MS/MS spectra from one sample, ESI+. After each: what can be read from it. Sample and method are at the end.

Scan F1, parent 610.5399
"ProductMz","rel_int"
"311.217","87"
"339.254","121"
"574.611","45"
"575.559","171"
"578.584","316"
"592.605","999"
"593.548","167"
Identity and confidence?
Likely inorganic or metal-containing ion. Confidence 0.80. Retention 1354 s.

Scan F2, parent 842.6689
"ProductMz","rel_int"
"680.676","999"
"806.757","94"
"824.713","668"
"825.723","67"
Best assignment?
Best ion formula, uncertain: C48H92NO10+. A better scan would help confirm this. Retention 1356 s.

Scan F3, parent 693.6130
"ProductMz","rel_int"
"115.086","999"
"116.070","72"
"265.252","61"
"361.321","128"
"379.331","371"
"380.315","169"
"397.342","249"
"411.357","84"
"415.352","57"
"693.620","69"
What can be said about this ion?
C42H81N2O5+; most likely C42H80N2O5 as [M+H]+. No structure assigned. Confidence 0.96. Retention 1356 s.
Chance of each structure for C42H80N2O5 [M+H]+: CCCCCCCCCCCCCCCC(CC(=O)NC(CCCN)C(=O)O)OC(=O)CCCCCCCCCC1CC1CCCCCC 24%; CCCCCCCCCC=CCCCCCCCC(=O)OC(CCCCCCCCC)CCCCCCCC(=O)NC(CCCN)C(=O)O 3%; CCCCCCCCC=CCCCCCCCCC(=O)OC(CCCCCCCCCCCCCCC)CC(=O)NC(CCCN)C(=O)O (in silico) 3%; none of these 70%
Assigned peaks: 693.620 = C42H81N2O5+ (precursor); 415.352 = C23H47N2O4+; 411.357 = C24H47N2O3+; 397.342 = C23H45N2O3+; 380.315 = C23H42NO3+; 379.331 = C23H43N2O2+; 361.321 = C23H41N2O+; 265.252 = C18H33O+; 116.070 = C5H10NO2+; 115.086 = C5H11N2O+

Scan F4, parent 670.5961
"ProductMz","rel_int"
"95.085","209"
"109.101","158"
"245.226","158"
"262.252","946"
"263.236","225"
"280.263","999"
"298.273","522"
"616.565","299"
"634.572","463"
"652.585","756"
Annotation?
Tentatively the lipid Cer 40:1;O5 (C40H79NO6, [M+H]+). Confidence 0.86. Retention 1356 s.
Assigned peaks: 652.585 = C40H78NO5+ loss of H2O; 634.572 = C40H76NO4+ loss of 2 H2O; 616.565 = C40H74NO3+ loss of 3 H2O; 298.273 = C18H36NO2+; 280.263 = C18H34NO+; 263.236 = C18H31O+; 262.252 = C18H32N+; 245.226 = C18H29+; 109.101 = C8H13+; 95.085 = C7H11+

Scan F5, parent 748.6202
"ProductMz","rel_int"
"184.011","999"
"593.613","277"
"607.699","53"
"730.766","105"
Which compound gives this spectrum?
Best ion formula, uncertain: C42H87NO7P+. A better scan would help confirm this. Some main peaks are unassigned, so the spectrum may be mixed. Retention 1358 s.

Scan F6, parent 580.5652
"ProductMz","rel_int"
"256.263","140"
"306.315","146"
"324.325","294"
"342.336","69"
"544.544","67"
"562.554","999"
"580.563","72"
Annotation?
Tentatively the lipid Cer 37:1;O2 (C37H73NO3, [M+H]+). Confidence 0.54. Retention 1358 s.
Assigned peaks: 580.563 = C37H74NO3+ (precursor); 562.554 = C37H72NO2+ loss of H2O; 544.544 = C37H70NO+ loss of 2 H2O; 342.336 = C21H44NO2+; 324.325 = C21H42NO+; 306.315 = C21H40N+; 256.263 = C16H34NO+

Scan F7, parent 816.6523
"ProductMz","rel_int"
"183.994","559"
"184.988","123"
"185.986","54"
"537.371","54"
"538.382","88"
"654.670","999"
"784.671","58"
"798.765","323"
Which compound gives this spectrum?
Best ion formula, uncertain: C46H90NO10+. A better scan would help confirm this. Retention 1360 s.

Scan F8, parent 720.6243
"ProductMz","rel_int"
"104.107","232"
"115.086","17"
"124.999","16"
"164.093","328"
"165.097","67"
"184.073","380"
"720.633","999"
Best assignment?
Small ions: 164.093 C7H10N5+, 104.107 C5H14NO+. Commonly read as 104.107 (choline), though other structures fit. No formula scored well. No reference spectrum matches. Retention 1360 s.

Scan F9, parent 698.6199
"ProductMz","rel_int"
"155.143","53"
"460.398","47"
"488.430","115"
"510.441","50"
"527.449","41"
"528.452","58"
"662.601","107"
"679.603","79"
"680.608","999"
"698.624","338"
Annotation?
Likely inorganic or metal-containing ion. A better scan would help confirm this. Confidence 0.78. Retention 1362 s.

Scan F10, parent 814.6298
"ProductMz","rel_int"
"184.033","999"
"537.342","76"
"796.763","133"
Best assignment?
Best ion formula, uncertain: C46H89NO8P+. Retention 1363 s.

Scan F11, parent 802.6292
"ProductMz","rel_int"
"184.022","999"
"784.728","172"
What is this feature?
Best ion formula, uncertain: C45H89NO8P+. A better scan would help confirm this. Retention 1364 s.

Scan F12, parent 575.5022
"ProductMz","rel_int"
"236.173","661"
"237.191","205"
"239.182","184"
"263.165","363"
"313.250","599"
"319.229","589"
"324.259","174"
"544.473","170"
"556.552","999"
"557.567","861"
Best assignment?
The ion is C37H67O4+. A better scan would help confirm this. Some main peaks are unassigned, so the spectrum may be mixed. Retention 1365 s.

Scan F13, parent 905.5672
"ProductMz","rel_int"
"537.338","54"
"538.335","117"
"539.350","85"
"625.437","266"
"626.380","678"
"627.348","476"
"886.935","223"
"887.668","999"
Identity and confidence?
Best ion formula, uncertain: C55H75N4O7+. What was isolated is the M+2 isotope of that ion. Confidence 0.72. Retention 1367 s.

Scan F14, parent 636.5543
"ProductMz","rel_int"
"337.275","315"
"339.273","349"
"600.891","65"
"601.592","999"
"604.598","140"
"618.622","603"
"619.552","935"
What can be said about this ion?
Best ion formula, uncertain: C39H74NO5+. Some main peaks are unassigned, so the spectrum may be mixed. Retention 1367 s.

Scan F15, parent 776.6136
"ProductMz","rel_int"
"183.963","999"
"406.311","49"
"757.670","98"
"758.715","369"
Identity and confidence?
Best ion formula, uncertain: C43H87NO8P+. Retention 1368 s.

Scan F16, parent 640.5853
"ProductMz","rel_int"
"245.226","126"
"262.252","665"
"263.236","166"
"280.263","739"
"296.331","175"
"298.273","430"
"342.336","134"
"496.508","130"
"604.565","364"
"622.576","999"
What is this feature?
Tentatively the lipid Cer 39:1;O4 (C39H77NO5, [M+H]+). Confidence 0.59. Retention 1368 s.
Assigned peaks: 622.576 = C39H76NO4+ loss of H2O; 604.565 = C39H74NO3+ loss of 2 H2O; 496.508 = C32H66NO2+; 342.336 = C21H44NO2+; 298.273 = C18H36NO2+; 296.331 = C20H42N+; 280.263 = C18H34NO+; 263.236 = C18H31O+; 262.252 = C18H32N+; 245.226 = C18H29+

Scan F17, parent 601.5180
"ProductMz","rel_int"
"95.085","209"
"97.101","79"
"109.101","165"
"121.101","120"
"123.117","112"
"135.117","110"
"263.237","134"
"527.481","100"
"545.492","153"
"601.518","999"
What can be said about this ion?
C39H69O4+; most likely C39H70O5 as [M+H-H2O]+. No structure assigned. Confidence 0.85. Retention 1369 s.
Assigned peaks: 601.518 = C39H69O4+ (precursor); 545.492 = C36H65O3+ loss of C3H4O; 527.481 = C36H63O2+ loss of C3H6O2; 263.237 = C18H31O+; 135.117 = C10H15+; 123.117 = C9H15+; 121.101 = C9H13+; 109.101 = C8H13+; 97.101 = C7H13+; 95.085 = C7H11+

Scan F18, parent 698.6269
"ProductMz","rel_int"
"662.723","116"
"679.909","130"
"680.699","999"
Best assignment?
Best ion formula, uncertain: C42H84NO6+. Another ion of the same compound would help confirm this. Some main peaks are unassigned, so the spectrum may be mixed. Retention 1371 s.

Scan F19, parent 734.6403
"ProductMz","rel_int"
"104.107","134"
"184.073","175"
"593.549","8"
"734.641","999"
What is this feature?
Tentatively the lipid PC O-34:0 (C42H88NO6P, [M+H]+). Confidence 0.57. Retention 1371 s.
Assigned peaks: 734.641 = C42H89NO6P+ (precursor); 184.073 = C5H15NO4P+; 104.107 = C5H14NO+

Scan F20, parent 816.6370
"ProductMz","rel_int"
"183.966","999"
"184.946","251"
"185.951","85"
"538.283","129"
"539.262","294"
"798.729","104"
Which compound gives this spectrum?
Best ion formula, uncertain: C46H89NO8P+. What was isolated is the M+2 isotope of that ion. Retention 1373 s.

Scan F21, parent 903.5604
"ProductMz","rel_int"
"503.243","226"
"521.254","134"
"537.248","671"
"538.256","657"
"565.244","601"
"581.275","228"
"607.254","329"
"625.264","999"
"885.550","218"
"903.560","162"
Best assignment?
[M+H]+ of C55H74N4O7; a weak lead is C=Cc1c(C)c2cc3nc(c4c5nc(cc6[nH]c(cc1[nH]2)c(C)c6CC)C(C)=C5C(=O)OC4(O)C(=O)OC)C(CCC(=O)OCC=C(C)CCCC(C)CCCC(C)CCCC(C)C)C3C or something close to it. Confidence 0.63. Retention 1374 s.
Chance of each structure for C55H74N4O7 [M+H]+: C=Cc1c(C)c2cc3nc(c4c5nc(cc6[nH]c(cc1[nH]2)c(C)c6CC)C(C)=C5C(=O)OC4(O)C(=O)OC)C(CCC(=O)OCC=C(C)CCCC(C)CCCC(C)CCCC(C)C)C3C 63%; none of these 37%
Assigned peaks: 903.560 = C55H75N4O7+ (precursor); 885.550 = C55H73N4O6+ loss of H2O; 625.264 = C35H37N4O7+; 607.254 = C35H35N4O6+; 581.275 = C34H37N4O5+; 565.244 = C33H33N4O5+; 538.256 = C34H36NO5+; 537.248 = C32H33N4O4+

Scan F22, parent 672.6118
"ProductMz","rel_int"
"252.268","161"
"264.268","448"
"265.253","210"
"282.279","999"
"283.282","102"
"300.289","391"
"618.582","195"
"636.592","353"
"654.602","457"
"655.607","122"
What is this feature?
Tentatively the lipid Cer 40:0;O5 (C40H81NO6, [M+H]+). Confidence 0.68. Retention 1379 s.
Assigned peaks: 654.602 = C40H80NO5+ loss of H2O; 636.592 = C40H78NO4+ loss of 2 H2O; 618.582 = C40H76NO3+ loss of 3 H2O; 300.289 = C18H38NO2+; 282.279 = C18H36NO+; 265.253 = C18H33O+; 264.268 = C18H34N+; 252.268 = C17H34N+

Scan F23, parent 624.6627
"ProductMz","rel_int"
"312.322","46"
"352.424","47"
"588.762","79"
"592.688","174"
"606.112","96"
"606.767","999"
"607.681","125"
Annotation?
Likely inorganic or metal-containing ion. Confidence 0.65. Retention 1379 s.

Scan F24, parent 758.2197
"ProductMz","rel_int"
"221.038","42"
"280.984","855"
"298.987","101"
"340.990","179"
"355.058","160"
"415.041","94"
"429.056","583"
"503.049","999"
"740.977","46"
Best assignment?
Likely siloxane background ion. A better scan would help confirm this. Confidence 0.93. Retention 1382 s.

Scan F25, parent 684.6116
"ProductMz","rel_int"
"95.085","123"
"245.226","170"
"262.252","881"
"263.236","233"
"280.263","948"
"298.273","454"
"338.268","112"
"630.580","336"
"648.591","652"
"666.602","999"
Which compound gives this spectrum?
Tentatively the lipid Cer 41:1;O5 (C41H81NO6, [M+H]+). Confidence 0.86. Retention 1383 s.
Assigned peaks: 666.602 = C41H80NO5+ loss of H2O; 648.591 = C41H78NO4+ loss of 2 H2O; 630.580 = C41H76NO3+ loss of 3 H2O; 338.268 = C20H36NO3+; 298.273 = C18H36NO2+; 280.263 = C18H34NO+; 263.236 = C18H31O+; 262.252 = C18H32N+; 245.226 = C18H29+; 95.085 = C7H11+

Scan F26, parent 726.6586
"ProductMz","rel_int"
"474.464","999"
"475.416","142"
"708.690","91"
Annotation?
The ion is C44H88NO6+. A better scan would help confirm this. Retention 1388 s.

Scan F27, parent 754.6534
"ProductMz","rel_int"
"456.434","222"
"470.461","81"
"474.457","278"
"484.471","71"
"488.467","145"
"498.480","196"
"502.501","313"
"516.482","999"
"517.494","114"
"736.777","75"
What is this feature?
The ion is C45H88NO7+. A better scan would help confirm this. Retention 1397 s.

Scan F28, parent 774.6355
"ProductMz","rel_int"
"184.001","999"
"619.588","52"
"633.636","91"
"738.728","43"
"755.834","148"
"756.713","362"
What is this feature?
Best ion formula, uncertain: C44H89NO7P+. A better scan would help confirm this. Retention 1398 s.

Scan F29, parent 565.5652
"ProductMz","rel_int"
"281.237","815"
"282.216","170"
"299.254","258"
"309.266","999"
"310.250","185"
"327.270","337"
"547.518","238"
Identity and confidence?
Best ion formula, uncertain: C36H73N2O2+. A better scan would help confirm this. Retention 1399 s.

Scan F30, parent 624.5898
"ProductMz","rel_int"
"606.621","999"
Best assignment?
The ion is C39H78NO4+. A better scan would help confirm this. Some main peaks are unassigned, so the spectrum may be mixed. Retention 1399 s.

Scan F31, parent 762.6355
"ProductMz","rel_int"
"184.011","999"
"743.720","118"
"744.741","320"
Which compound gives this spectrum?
Best ion formula, uncertain: C43H89NO7P+. A better scan would help confirm this. Retention 1405 s.

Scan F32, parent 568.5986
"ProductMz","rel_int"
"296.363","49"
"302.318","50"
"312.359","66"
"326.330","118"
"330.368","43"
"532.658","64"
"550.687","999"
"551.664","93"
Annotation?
Likely inorganic or metal-containing ion. A better scan would help confirm this. Confidence 0.78. Retention 1407 s.

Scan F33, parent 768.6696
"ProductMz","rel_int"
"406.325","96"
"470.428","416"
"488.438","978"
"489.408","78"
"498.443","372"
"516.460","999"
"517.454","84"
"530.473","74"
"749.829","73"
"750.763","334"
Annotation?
The ion is C46H90NO7+. A better scan would help confirm this. Retention 1409 s.

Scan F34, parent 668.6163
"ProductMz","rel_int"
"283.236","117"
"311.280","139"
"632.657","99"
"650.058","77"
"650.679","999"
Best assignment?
Best ion formula, uncertain: C41H82NO5+. Some main peaks are unassigned, so the spectrum may be mixed. Retention 1409 s.

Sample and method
Source given for the study: soil microbial community
MS platform: LTQ Orbitrap Velos Pro
Run details: material: arid grassland soil; method: LC-MS/MS positive mode, reversed-phase lipidomics; treatment: rewetting with water to 19% gravimetric water; time: 30 min after wet-up
Dataset: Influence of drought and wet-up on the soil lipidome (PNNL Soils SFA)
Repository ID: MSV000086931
